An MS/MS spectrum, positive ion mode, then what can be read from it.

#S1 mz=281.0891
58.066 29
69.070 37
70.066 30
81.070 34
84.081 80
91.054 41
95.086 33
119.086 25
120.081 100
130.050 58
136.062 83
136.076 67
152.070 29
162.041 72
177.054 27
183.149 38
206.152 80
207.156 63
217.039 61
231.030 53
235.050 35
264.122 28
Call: Small ions: 136.062 C5H6N5+, 130.050 C5H8NO3+, 120.081 C8H10N+, 119.086 C9H11+, 95.086 C7H11+, 91.054 C7H7+, 84.081 C5H10N+, 81.070 C6H9+, 70.066 C4H8N+, 69.070 C5H9+, 58.066 C3H8N+. Possible markers: 136.062 (protonated adenine), 120.081 (phenylalanine immonium), 91.054 (benzyl or tropylium). Eluted at 1.8 min.

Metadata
Species: Homo sapiens
MS platform: Q Exactive
Extract: methanol
Material: urine
Clinical group: healthy
Method: C18 positive ESI, Q Exactive
Study: Amerindians UrbanizationGradient
